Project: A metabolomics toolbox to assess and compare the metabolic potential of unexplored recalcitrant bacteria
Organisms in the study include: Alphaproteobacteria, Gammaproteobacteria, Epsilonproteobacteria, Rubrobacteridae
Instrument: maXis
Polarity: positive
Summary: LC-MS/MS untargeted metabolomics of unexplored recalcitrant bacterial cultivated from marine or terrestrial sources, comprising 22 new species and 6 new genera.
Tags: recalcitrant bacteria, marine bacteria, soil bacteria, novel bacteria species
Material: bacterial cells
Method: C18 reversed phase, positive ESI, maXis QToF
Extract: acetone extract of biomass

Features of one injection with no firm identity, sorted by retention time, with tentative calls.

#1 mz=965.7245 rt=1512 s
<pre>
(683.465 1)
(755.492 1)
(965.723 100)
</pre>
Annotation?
[M+Na]+ of C54H102O12; a weak lead is CCCCCCCCC=CCCCCCCCC(=O)OCCOCCOCCOCCOCCOCCOCCOCCOCCOC(=O)CCCCCCCC=CCCCCCCCC or something close to it. A better scan would help confirm this.
Structure candidates for C54H102O12 [M+Na]+, most likely first: CCCCCCCCC=CCCCCCCCC(=O)OCCOCCOCCOCCOCCOCCOCCOCCOCCOC(=O)CCCCCCCC=CCCCCCCCC: 67%; not listed: 33%

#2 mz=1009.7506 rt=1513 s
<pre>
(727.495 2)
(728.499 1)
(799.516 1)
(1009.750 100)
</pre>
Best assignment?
C56H106NaO13+; most likely C56H106O13 as [M+Na]+. No structure assigned. A better scan would help confirm this.
Structure candidates for C56H106O13 [M+Na]+, most likely first: CCCCCCCCC=CCCCCCCCC(=O)OCCOCCOCCOCCOCCOCCOCCOCCOCCOCCOC(=O)CCCCCCCC=CCCCCCCCC (in silico): 13%; not listed: 87%

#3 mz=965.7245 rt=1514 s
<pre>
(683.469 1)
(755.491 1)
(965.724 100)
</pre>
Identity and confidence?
[M+Na]+ of C54H102O12; a weak lead is CCCCCCCCC=CCCCCCCCC(=O)OCCOCCOCCOCCOCCOCCOCCOCCOCCOC(=O)CCCCCCCC=CCCCCCCCC or something close to it. A better scan would help confirm this.
Structure candidates for C54H102O12 [M+Na]+, most likely first: CCCCCCCCC=CCCCCCCCC(=O)OCCOCCOCCOCCOCCOCCOCCOCCOCCOC(=O)CCCCCCCC=CCCCCCCCC: 67%; not listed: 33%

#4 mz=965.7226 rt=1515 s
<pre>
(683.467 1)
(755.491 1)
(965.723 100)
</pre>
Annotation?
[M+Na]+ of C54H102O12; a weak lead is CCCCCCCCC=CCCCCCCCC(=O)OCCOCCOCCOCCOCCOCCOCCOCCOCCOC(=O)CCCCCCCC=CCCCCCCCC or something close to it. A better scan would help confirm this.
Structure candidates for C54H102O12 [M+Na]+, most likely first: CCCCCCCCC=CCCCCCCCC(=O)OCCOCCOCCOCCOCCOCCOCCOCCOCCOC(=O)CCCCCCCC=CCCCCCCCC: 66%; not listed: 34%

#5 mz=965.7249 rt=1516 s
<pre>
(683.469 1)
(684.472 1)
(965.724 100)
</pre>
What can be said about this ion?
[M+Na]+ of C54H102O12; a weak lead is CCCCCCCCC=CCCCCCCCC(=O)OCCOCCOCCOCCOCCOCCOCCOCCOCCOC(=O)CCCCCCCC=CCCCCCCCC or something close to it. A better scan would help confirm this.
Structure candidates for C54H102O12 [M+Na]+, most likely first: CCCCCCCCC=CCCCCCCCC(=O)OCCOCCOCCOCCOCCOCCOCCOCCOCCOC(=O)CCCCCCCC=CCCCCCCCC: 67%; not listed: 33%

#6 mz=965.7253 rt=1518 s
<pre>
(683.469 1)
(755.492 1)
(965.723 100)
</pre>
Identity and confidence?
[M+Na]+ of C54H102O12; a weak lead is CCCCCCCCC=CCCCCCCCC(=O)OCCOCCOCCOCCOCCOCCOCCOCCOCCOC(=O)CCCCCCCC=CCCCCCCCC or something close to it. A better scan would help confirm this.
Structure candidates for C54H102O12 [M+Na]+, most likely first: CCCCCCCCC=CCCCCCCCC(=O)OCCOCCOCCOCCOCCOCCOCCOCCOCCOC(=O)CCCCCCCC=CCCCCCCCC: 67%; not listed: 33%

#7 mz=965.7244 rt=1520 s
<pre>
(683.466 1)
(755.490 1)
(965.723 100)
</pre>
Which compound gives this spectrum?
[M+Na]+ of C54H102O12; a weak lead is CCCCCCCCC=CCCCCCCCC(=O)OCCOCCOCCOCCOCCOCCOCCOCCOCCOC(=O)CCCCCCCC=CCCCCCCCC or something close to it. A better scan would help confirm this.
Structure candidates for C54H102O12 [M+Na]+, most likely first: CCCCCCCCC=CCCCCCCCC(=O)OCCOCCOCCOCCOCCOCCOCCOCCOCCOC(=O)CCCCCCCC=CCCCCCCCC: 67%; not listed: 33%

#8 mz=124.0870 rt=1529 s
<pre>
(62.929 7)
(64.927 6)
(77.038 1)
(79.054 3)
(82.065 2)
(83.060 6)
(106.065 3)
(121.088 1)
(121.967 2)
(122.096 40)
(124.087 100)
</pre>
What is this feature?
Ion formula probably C6H10N3+. This spectrum alone may not be enough to confirm it.

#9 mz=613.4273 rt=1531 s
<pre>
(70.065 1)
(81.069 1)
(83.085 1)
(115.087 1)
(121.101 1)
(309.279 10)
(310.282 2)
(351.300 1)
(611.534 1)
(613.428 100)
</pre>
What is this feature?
C32H62NaO9+; most likely C32H62O9 as [M+Na]+. No structure assigned. A better scan would help confirm this.
Structure candidates for C32H62O9 [M+Na]+, most likely first: CCCCCCCCC=CCCCCCCCC(=O)OCCOCCOCCOCCOCCOCCOCCO (in silico): 15%; not listed: 85%

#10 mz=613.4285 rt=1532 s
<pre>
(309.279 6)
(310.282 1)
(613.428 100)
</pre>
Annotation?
C32H62NaO9+; most likely C32H62O9 as [M+Na]+. No structure assigned.
Structure candidates for C32H62O9 [M+Na]+, most likely first: CCCCCCCCC=CCCCCCCCC(=O)OCCOCCOCCOCCOCCOCCOCCO (in silico): 20%; not listed: 80%

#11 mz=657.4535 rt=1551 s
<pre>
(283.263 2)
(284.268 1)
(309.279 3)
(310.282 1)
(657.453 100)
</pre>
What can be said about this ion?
[M+Na]+ of C34H66O10; probably CCCCCCCCC=CCCCCCCCC(=O)OCCOCCOCCOCCOCCOCCOCCOCCO or a near isomer.
Structure candidates for C34H66O10 [M+Na]+, most likely first: CCCCCCCCC=CCCCCCCCC(=O)OCCOCCOCCOCCOCCOCCOCCOCCO: 71%; not listed: 29%

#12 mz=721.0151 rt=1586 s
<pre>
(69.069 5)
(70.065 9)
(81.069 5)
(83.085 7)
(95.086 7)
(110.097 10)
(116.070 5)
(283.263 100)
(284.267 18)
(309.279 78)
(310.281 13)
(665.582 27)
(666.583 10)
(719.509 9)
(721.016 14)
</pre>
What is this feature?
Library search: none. Formula: undetermined. By mass alone: 116.070 C5H10NO2+, 83.085 C6H11+, 70.065 C4H8N+, 69.069 C5H9+.

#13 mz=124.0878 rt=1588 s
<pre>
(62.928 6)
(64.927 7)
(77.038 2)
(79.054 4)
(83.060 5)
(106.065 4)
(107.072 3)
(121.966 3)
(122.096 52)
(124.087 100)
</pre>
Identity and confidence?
Ion formula probably C6H10N3+.

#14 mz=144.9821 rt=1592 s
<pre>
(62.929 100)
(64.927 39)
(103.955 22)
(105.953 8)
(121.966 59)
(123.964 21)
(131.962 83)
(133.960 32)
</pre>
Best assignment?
Likely inorganic or metal-containing ion.

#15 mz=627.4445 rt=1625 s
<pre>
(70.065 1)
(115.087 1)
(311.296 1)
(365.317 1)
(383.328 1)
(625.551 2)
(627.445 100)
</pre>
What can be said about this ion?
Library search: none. Formula: undetermined. By mass alone: 115.087 C5H11N2O+, 70.065 C4H8N+. Often a marker: 70.065 (proline immonium); isomers are possible.

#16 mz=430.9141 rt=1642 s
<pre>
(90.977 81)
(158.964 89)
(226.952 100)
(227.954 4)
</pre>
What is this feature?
Likely inorganic or metal-containing ion.

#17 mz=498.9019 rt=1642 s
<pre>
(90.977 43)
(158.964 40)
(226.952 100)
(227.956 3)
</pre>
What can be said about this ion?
Likely inorganic or metal-containing ion.
